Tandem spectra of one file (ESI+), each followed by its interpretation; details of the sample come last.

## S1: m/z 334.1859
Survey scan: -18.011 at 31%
97.0647 100 "C6H9O+"
131.0706 65 "C6H11O3+"
101.0599 59 "C5H9O2+"
113.9790 49
95.0855 43 "C7H11+"
-> Ion C15H28NO7+, likely [M+NH4]+ of C15H24O7; structure open. This scan alone may not settle the call. It comes off at 68 s. CE 30.

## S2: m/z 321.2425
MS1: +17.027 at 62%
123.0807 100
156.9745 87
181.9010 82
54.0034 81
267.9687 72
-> Best ion formula, uncertain: C20H33O3+. Some main peaks are unassigned, so the spectrum may be mixed. It comes off at 67 s. CE 30.

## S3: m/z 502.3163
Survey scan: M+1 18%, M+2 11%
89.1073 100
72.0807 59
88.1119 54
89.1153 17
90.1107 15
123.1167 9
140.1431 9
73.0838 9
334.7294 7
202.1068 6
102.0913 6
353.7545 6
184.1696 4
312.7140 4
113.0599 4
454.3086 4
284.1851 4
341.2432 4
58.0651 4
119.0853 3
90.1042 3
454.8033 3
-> By mass alone: 140.1431 C9H18N+, 123.1167 C9H15+, 102.0913 C5H12NO+, 89.1073 C4H13N2+, 88.1119 C5H14N+, 72.0807 C4H10N+. It comes off at 68 s. CE 30.

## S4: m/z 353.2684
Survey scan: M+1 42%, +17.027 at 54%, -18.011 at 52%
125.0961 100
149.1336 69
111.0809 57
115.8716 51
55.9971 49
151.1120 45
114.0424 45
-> Best ion formula, uncertain: C21H37O4+. This scan alone may not settle the call. It comes off at 67 s. CE 30.

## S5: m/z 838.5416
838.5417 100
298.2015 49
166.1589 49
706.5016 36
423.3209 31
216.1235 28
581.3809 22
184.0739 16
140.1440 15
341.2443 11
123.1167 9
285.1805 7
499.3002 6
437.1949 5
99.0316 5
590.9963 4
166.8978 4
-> By mass alone: 166.1589 C11H20N+, 123.1167 C9H15+. It comes off at 70 s. CE 30.

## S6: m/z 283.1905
135.0802 100 "C9H11O+ (C7H16O3 lost)"
123.1167 93 "C9H15+ (C7H12O4 lost)"
115.0752 78 "C6H11O2+ (C10H16O2 lost)"
137.1324 76 "C10H17+ (C6H10O4 lost)"
83.0854 71 "C6H11+"
272.1211 68
153.1276 65 "C10H17O+ (C6H10O3 lost)"
149.1333 59
80.0818 55
97.1017 55 "C7H13+ (C9H14O4 lost)"
-> Ion formula C16H27O4+; adduct and structure open. This scan alone may not settle the call. The spectrum may be mixed. It comes off at 68 s. CE 30.

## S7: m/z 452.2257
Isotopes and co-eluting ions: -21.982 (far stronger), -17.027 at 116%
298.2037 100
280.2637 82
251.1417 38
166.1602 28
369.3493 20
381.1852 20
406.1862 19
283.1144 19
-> Best ion formula, uncertain: C21H35NNaO8+. This scan alone may not settle the call. It comes off at 68 s. CE 30.

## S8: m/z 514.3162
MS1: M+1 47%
100.1119 100 "C6H14N+"
119.0851 23 "C9H11+"
83.0857 9 "C6H11+"
135.0807 6 "C9H11O+"
501.7367 3
-> Best ion formula, uncertain: C30H44NO6+. It comes off at 67 s. CE 30.

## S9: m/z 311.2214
109.1020 100 "C8H13+"
121.1008 93 "C9H13+ (C9H18O4 lost)"
149.0237 74
263.8819 69
-> Best ion formula, uncertain: C18H31O4+. This scan alone may not settle the call. The spectrum may be mixed. It comes off at 68 s. CE 30.

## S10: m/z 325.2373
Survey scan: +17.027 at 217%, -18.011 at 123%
123.0807 100 "C8H11O+"
225.1537 63
111.0797 62 "C7H11O+"
109.1001 61 "C8H13+"
93.0682 59
-> Best ion formula, uncertain: C19H33O4+. It comes off at 67 s. CE 30.
Candidates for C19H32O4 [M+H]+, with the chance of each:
  0.29 CC(C)=CCC(=O)C(C)CCCC1(C)OCC2(CO)CCC1O2
  0.12 4-hydroxy-6-(14-hydroxytetradecyl)-pyran-2-one, O=c1cc(O)cc(CCCCCCCCCCCCCCO)o1
  0.59 other

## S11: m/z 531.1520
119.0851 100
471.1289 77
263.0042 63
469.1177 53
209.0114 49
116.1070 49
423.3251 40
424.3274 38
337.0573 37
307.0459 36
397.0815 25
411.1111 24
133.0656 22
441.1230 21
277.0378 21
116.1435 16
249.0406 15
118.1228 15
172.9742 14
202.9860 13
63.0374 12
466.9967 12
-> By mass alone: 119.0851 C9H11+, 118.1228 C6H16NO+, 116.1435 C7H18N+, 116.1070 C6H14NO+. It comes off at 68 s. CE 30.

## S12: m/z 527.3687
527.3701 100 "precursor"
113.1073 67 "C6H13N2+"
144.1016 59 "C7H14NO2+"
102.0913 56 "C5H12NO+"
184.1704 35
477.3405 21
258.8000 20
71.9582 19
94.9899 19
-> Ion C28H51N2O7+, likely [M+H]+ of C28H50N2O7; structure open. This scan alone may not settle the call. It comes off at 69 s. CE 30.
Candidates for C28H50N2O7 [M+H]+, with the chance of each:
  0.12 CC(=O)OCCN1C(C)(C)CC(OC(=O)CCC(=O)OC2CC(C)(C)N(CCO)C(C)(C)C2)CC1(C)C (in silico)
  0.88 other

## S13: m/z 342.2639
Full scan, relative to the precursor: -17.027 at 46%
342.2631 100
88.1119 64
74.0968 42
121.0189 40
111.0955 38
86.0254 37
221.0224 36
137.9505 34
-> Ion formula C19H36NO4+; adduct and structure open. This scan alone may not settle the call. It comes off at 67 s. CE 30.

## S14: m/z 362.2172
97.0647 100 "C6H9O+"
99.0438 86 "C5H7O2+"
291.9818 75
204.1436 74
-> Ion formula C17H32NO7+; adduct and structure open. This scan alone may not settle the call. It comes off at 67 s. CE 30.
Candidates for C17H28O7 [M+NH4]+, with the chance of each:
  0.10 [6-oxo-6-(2-prop-2-enoyloxyethoxy)hexyl] 6-hydroxyhexanoate, C=CC(=O)OCCOC(=O)CCCCCOC(=O)CCCCCO
  0.04 C=CC(=O)OCCCOC(C1COC(C)(C)O1)C1COC(C)(C)O1
  0.86 other

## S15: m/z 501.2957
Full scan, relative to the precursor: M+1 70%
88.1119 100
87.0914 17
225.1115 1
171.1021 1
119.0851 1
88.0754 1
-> By mass alone: 88.1119 C5H14N+, 87.0914 C4H11N2+. It comes off at 67 s. CE 30.

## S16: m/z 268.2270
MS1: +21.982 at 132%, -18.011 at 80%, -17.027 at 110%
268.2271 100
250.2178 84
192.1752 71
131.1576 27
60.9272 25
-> Best ion formula, uncertain: C16H30NO2+. It comes off at 67 s. CE 30.

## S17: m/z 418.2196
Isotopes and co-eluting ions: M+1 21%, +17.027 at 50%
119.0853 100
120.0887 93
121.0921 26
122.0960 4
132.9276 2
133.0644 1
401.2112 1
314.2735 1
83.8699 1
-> By mass alone: 119.0853 C9H11+. It comes off at 68 s. CE 30.

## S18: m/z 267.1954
249.1852 100 "C16H25O2+ (H2O lost)"
123.0807 59 "C8H11O+ (C8H16O2 lost)"
137.0955 46 "C9H13O+ (C7H14O2 lost)"
95.0856 44 "C7H11+ (C9H16O3 lost)"
189.0783 43
199.9588 37
-> Best ion formula, uncertain: C16H27O3+. The spectrum may be mixed. It comes off at 67 s. CE 30.
Candidates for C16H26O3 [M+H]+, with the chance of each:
  0.08 5-Butyl-2-furanoctanoic acid, CCCCc1ccc(CCCCCCCC(=O)O)o1
  0.03 3,4-Dimethyl-5-propyl-2-furanheptanoic acid, CCCc1oc(CCCCCCC(=O)O)c(C)c1C
  0.89 other

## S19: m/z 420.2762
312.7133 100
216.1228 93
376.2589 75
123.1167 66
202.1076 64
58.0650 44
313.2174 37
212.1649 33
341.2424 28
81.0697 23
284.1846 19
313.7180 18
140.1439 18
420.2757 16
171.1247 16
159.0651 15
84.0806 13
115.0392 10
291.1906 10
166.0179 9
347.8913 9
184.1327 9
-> By mass alone: 159.0651 C7H11O4+, 123.1167 C9H15+, 115.0392 C5H7O3+, 84.0806 C5H10N+, 81.0697 C6H9+, 58.0650 C3H8N+. The spectrum may be mixed. It comes off at 69 s. CE 30.

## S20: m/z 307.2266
219.1391 100
289.2151 99 "C19H29O2+ (H2O lost)"
123.1175 55 "C9H15+ (C10H16O3 lost)"
196.0814 49
137.0966 48 "C9H13O+ (C10H18O2 lost)"
53.9276 43
-> Ion formula C19H31O3+; adduct and structure open. This scan alone may not settle the call. It comes off at 67 s. CE 30.

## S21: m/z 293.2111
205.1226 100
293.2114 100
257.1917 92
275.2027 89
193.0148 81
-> Ion C18H29O3+, likely [M+H]+ of C18H28O3; structure open. It comes off at 68 s. CE 30.

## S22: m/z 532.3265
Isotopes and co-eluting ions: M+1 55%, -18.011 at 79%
118.1225 100 "C6H16NO+"
118.0861 22 "C5H12NO2+"
119.0859 10 "C9H11+"
100.1120 10 "C6H14N+"
338.0582 6
471.1112 5
470.1163 5
472.1323 5
210.0118 4
406.8567 4
306.8840 3
97.0649 3
-> Best ion formula, uncertain: C30H46NO7+. This ion alone may not settle the call. It comes off at 68 s. CE 30.

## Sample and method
Species: Caenorhabditis elegans
Instrument: Thermo Orbitrap ID-X Tribrid
Medium: NGM plates with OP50, 51 mM NaCl
Time: day 1 adult
Genotype: wild type
Material: whole worms (day 1 adults)
Method: positive mode lipidomics, C18
Sample: sample source: C.Elegans tissue
Study: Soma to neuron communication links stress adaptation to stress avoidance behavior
